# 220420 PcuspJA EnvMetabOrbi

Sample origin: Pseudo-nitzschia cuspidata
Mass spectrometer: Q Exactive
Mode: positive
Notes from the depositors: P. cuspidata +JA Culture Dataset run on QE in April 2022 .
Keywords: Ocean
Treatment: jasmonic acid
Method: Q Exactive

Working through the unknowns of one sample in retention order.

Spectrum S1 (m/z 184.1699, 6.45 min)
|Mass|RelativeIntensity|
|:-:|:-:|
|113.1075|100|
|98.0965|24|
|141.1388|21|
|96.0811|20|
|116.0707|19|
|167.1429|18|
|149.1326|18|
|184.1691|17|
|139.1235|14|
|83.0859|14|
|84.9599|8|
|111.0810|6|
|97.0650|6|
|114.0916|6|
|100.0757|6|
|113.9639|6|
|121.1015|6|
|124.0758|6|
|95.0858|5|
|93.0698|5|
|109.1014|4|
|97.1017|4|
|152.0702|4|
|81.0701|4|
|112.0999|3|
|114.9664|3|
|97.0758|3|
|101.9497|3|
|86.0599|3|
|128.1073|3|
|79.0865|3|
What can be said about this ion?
Ion formula C11H22NO+; adduct and structure open. Some main peaks are unassigned, so the spectrum may be mixed.

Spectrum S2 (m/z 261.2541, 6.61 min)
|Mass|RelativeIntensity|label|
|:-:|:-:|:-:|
|216.1963|100|C12H26NO2+|
|163.1484|49||
|181.1589|43||
|198.1854|35|C12H24NO+|
|83.0857|12|C6H11+|
|199.1696|12||
|149.0234|11||
|97.1013|10|C7H13+|
|81.0702|9|C6H9+|
|121.1016|7|C9H13+|
|107.0858|6|C8H11+|
|95.0857|5|C7H11+|
|125.0961|5|C8H13O+|
|97.0652|5|C6H9O+|
|80.9480|4||
|111.0806|4||
|193.7936|3||
|91.8906|3||
|109.1015|3||
|139.1478|3||
What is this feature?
Best ion formula, uncertain: C14H33N2O2+.

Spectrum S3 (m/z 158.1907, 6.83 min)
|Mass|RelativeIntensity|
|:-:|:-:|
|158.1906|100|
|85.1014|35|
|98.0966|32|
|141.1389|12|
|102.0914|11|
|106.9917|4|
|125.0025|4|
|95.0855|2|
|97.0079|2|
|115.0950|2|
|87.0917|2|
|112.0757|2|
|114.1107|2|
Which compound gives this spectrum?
Best ion formula, uncertain: C10H24N+.

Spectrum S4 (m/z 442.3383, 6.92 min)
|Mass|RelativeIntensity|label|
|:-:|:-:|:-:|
|117.0912|100|C6H13O2+|
|175.1331|39|C9H19O3+|
|425.3116|15|C21H45O8+|
|233.1750|13|C12H25O4+|
|115.0756|9|C6H11O2+|
|251.1855|6|C12H27O5+|
|99.0806|4||
Annotation?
[M+NH4]+ of C21H44O8, probably PPG (7), CC(O)COC(C)COC(C)COC(C)COC(C)COC(C)COC(C)CO. Class: Organooxygen compounds.
Structure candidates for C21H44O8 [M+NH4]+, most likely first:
- PPG (7), CC(O)COC(C)COC(C)COC(C)COC(C)COC(C)COC(C)CO (0.76)
- CC(O)COCC(C)OCC(C)OCC(C)OCC(C)OCC(C)OCC(C)O (0.04)
- not listed (0.20)

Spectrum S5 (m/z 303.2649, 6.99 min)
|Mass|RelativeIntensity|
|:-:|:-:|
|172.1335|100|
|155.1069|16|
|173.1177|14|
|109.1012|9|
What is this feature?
Candidate ion formulas, none certain: C16H35N2O3+ (80% of fragment height). Top candidate: [M+H]+ of C16H34N2O3. Assuming C16H35N2O3+: fragment formulas: 173.1177 C9H17O3+, 172.1335 C9H18NO2+, 155.1069 C9H15O2+, 109.1012 C8H13+.

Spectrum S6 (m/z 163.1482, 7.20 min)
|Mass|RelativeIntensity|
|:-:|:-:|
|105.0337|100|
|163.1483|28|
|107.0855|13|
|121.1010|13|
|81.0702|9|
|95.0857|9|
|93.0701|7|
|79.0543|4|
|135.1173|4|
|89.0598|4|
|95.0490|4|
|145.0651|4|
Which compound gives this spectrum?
Best ion formula, uncertain: C12H19+. Some main peaks are unassigned, so the spectrum may be mixed.

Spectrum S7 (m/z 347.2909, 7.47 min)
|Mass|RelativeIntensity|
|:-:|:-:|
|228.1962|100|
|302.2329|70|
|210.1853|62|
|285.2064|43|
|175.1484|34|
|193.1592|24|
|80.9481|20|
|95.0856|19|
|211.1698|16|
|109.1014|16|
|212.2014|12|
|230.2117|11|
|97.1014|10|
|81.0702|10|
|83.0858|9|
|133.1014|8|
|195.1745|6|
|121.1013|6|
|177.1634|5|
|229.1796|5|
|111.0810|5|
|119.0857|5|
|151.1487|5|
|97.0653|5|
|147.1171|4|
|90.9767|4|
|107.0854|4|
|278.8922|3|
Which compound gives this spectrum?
Mass differences fit C2H7N to 302.2329. Low-mass fragments fit 133.1014 C10H13+, 121.1013 C9H13+, 111.0810 C7H11O+, 109.1014 C8H13+, 97.1014 C7H13+, 95.0856 C7H11+, 83.0858 C6H11+, 81.0702 C6H9+. Candidate ion formulas, none certain: C18H39N2O4+ (63% of fragment height).

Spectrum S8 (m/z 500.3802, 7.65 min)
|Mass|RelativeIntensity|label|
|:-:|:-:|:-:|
|117.0911|100|C6H13O2+|
|175.1331|44|C9H19O3+|
|233.1750|18|C12H25O4+|
|115.0756|12|C6H11O2+|
|483.3531|9|C24H51O9+|
|291.2157|4||
|251.1852|3||
|101.0962|3||
Identity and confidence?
[M+NH4]+ of C24H50O9, probably PPG (8), CC(O)COC(C)COC(C)COC(C)COC(C)COC(C)COC(C)COC(C)CO. Class: Organooxygen compounds.
Structure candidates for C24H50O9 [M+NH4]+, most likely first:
- PPG (8), CC(O)COC(C)COC(C)COC(C)COC(C)COC(C)COC(C)COC(C)CO (0.77)
- OCCCOCCCOCCCOCCCOCCCOCCCOCCCOCCCO (0.05)
- CC(O)COC(C)COC(C)COC(C)COCC(C)OCC(C)OCC(C)OCC(C)O (0.04)
- not listed (0.14)
